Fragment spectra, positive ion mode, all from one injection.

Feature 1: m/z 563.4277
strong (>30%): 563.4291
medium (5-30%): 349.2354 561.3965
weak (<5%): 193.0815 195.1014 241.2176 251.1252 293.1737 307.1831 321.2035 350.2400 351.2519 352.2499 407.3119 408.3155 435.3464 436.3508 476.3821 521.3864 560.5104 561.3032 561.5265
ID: Ion formula probably C32H60NaO6+. A better scan would help confirm this. Estimated probability 0.74. tR 445 s.
Fragment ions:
- 195.1014 C11H15O3+
- 251.1252 C12H20NaO4+
- 293.1737 C17H25O4+
- 321.2035 C17H30NaO4+
- 349.2354 C19H34NaO4+
- 351.2519 C21H35O4+
- 407.3119 C23H44NaO4+
- 435.3464 C27H47O4+
- 563.4291 C32H60NaO6+ (precursor)

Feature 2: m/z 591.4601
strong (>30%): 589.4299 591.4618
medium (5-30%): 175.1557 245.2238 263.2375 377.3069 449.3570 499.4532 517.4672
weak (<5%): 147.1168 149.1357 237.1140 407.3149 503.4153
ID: Ion formula probably C34H64NaO6+. Another ion of the same compound would help confirm this. tR 447 s.

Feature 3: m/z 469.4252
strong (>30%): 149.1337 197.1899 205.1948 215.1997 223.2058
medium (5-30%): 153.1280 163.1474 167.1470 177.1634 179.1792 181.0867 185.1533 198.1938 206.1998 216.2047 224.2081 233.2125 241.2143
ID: Likely formula C29H56O4 ([M+H]+, ion C29H57O4+). Estimated probability 0.99. tR 449 s.
Ranked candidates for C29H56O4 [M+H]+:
- 16-tridecanoyloxyhexadecanoic acid, CCCCCCCCCCCCC(=O)OCCCCCCCCCCCCCCCC(=O)O, p=0.29
- 10-tridecanoyloxyhexadecanoic acid, CCCCCCCCCCCCC(=O)OC(CCCCCC)CCCCCCCCC(=O)O, p=0.18
- 8-tridecanoyloxyhexadecanoic acid, CCCCCCCCCCCCC(=O)OC(CCCCCCCC)CCCCCCC(=O)O, p=0.12
- other, p=0.41
Fragment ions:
- 153.1280 C10H17O+
- 163.1474 C12H19+
- 177.1634 C13H21+
- 179.1792 C13H23+
- 185.1533 C11H21O2+
- 197.1899 C13H25O+
- 205.1948 C15H25+
- 215.1997 C13H27O2+
- 223.2058 C15H27O+

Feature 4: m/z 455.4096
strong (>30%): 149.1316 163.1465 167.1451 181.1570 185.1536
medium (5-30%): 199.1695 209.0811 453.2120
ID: Tentatively 3-heptadecanoyloxyundecanoic acid, CCCCCCCCCCCCCCCCC(=O)OC(CCCCCCCC)CC(=O)O or a related isomer (C28H54O4, [M+H]+). tR 449 s.

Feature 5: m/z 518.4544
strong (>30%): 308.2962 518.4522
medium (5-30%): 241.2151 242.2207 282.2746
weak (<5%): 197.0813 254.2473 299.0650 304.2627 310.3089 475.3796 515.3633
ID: Ion formula probably C31H61NNaO3+. Another ion of the same compound would help confirm this. tR 450 s.

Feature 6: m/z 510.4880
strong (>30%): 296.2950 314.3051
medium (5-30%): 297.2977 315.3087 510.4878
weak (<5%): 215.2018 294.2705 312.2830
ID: Likely formula C32H63NO3 ([M+H]+, ion C32H64NO3+). Estimated probability 0.85. tR 451 s.
Fragment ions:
- 296.2950 C19H38NO+
- 314.3051 C19H40NO2+
- 510.4878 C32H64NO3+ (precursor)

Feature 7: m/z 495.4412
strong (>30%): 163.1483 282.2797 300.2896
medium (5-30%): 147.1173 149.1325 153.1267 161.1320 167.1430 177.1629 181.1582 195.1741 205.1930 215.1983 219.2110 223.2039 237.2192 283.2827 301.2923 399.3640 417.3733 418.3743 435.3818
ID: Composition C31H59O4+; not identified further. Much of the strong signal is not assigned to this ion. tR 452 s.

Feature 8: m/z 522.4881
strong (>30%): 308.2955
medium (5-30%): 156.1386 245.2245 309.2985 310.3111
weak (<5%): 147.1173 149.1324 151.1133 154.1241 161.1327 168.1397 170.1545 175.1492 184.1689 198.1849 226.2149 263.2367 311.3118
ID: A weak lead: Cer 33:2;O2, C33H63NO3, [M+H]+. A better scan would help confirm this. Estimated probability 0.53. tR 453 s.
Fragment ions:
- 147.1173 C11H15+
- 156.1386 C9H18NO+
- 263.2367 C18H31O+
- 308.2955 C20H38NO+
- 310.3111 C20H40NO+

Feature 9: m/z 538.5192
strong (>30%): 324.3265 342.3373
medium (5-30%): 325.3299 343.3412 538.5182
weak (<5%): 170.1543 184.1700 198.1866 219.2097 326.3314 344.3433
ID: Ion formula probably C34H68NO3+. A better scan would help confirm this. Estimated probability 0.85. tR 457 s.
Fragment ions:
- 324.3265 C21H42NO+
- 342.3373 C21H44NO2+
- 538.5182 C34H68NO3+ (precursor)

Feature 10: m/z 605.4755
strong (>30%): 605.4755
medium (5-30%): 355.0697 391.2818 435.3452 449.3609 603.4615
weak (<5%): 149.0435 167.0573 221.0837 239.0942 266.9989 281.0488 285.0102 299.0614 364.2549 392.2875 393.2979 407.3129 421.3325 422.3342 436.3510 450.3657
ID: Ion formula probably C35H66NaO6+. A better scan would help confirm this. tR 457 s.

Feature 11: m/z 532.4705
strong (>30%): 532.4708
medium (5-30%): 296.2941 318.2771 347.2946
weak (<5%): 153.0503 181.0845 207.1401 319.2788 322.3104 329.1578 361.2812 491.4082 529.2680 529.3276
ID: Ion formula probably C32H63NNaO3+. Another ion of the same compound would help confirm this. tR 461 s.

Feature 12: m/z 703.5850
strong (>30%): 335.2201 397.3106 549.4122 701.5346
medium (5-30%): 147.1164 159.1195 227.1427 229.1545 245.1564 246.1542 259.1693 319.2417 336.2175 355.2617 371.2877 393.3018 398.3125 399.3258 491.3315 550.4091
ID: Ion formula probably C42H80NaO6+. A better scan would help confirm this. tR 462 s.

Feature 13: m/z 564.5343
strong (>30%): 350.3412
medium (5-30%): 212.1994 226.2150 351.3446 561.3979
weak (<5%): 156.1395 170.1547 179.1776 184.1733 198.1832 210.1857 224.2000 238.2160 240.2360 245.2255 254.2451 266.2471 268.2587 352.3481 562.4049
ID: Ranked ion formulas (unconfirmed): C36H70NO3+ (32% of fragment height). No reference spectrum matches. tR 463 s.

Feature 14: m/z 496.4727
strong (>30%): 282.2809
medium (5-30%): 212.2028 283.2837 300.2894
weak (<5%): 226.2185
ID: Composition C31H62NO3+; not identified further. A better scan would help confirm this. tR 467 s.

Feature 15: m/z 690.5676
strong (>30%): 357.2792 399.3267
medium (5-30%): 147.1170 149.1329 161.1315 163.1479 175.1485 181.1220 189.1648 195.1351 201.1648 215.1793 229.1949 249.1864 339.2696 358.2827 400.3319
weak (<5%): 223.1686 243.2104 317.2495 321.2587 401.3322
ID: Ion formula probably C42H76NO6+. Estimated probability 0.80. tR 468 s.
Fragment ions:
- 147.1170 C11H15+
- 149.1329 C11H17+
- 161.1315 C12H17+
- 163.1479 C12H19+
- 175.1485 C13H19+
- 181.1220 C11H17O2+
- 215.1793 C16H23+
- 223.1686 C14H23O2+
- 229.1949 C17H25+
- 243.2104 C18H27+
- 357.2792 C24H37O2+
- 399.3267 C27H43O2+

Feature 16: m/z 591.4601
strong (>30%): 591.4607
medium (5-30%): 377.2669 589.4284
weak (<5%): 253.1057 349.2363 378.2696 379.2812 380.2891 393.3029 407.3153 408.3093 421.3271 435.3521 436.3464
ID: Ion formula probably C34H64NaO6+. tR 469 s.
Fragment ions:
- 377.2669 C21H38NaO4+
- 379.2812 C21H40NaO4+
- 407.3153 C25H43O4+
- 591.4607 C34H64NaO6+ (precursor)

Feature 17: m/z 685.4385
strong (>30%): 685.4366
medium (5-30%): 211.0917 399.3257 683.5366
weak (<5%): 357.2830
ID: Composition C42H63NaO4P+; not identified further. Another ion of the same compound would help confirm this. tR 470 s.

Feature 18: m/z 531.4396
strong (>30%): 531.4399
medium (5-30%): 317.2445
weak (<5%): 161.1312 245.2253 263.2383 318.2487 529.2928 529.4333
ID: Ion formula probably C32H60NaO4+. A better scan would help confirm this. Estimated probability 0.71. tR 472 s.
Ranked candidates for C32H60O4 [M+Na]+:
- 10-undecanoyloxyhenicos-11-enoic acid, CCCCCCCCCC=CC(CCCCCCCCC(=O)O)OC(=O)CCCCCCCCCC, p=0.29
- other, p=0.71
Fragment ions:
- 245.2253 C18H29+
- 317.2445 C19H34NaO2+

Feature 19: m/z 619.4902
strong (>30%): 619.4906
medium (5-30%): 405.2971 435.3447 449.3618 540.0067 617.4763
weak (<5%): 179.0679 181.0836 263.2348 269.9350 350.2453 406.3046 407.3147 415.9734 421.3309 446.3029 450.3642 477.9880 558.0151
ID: Ion formula probably C36H68NaO6+. A better scan would help confirm this. tR 473 s.

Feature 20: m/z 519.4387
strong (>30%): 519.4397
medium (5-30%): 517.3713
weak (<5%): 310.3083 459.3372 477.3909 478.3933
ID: Composition C31H60NaO4+; not identified further. Another ion of the same compound would help confirm this. tR 480 s.

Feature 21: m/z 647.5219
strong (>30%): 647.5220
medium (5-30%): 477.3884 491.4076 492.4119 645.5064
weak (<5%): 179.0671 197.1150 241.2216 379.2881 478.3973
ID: Ion formula probably C38H72NaO6+. A better scan would help confirm this. tR 481 s.

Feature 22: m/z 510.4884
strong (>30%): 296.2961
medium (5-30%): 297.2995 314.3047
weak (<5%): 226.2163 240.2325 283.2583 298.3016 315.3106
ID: Likely formula C32H63NO3 ([M+H]+, ion C32H64NO3+). tR 486 s.

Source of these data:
Instrument: maXis
Study design: Synthetic mixtures of acyl esters were made by esterification with fatty acids of different chain lengths and analysed by LC-MS/MS to create reference MS/MS spectra. These spectra support reverse metabolomics searches of public data. No biological comparison is designed.
Method: LC-MS/MS, maXis Q-ToF, positive mode
Run type: standard
Material: synthetic acyl ester mixture with fatty acid C13:0
Study: Synthetic mixtures of acyl esters
MassIVE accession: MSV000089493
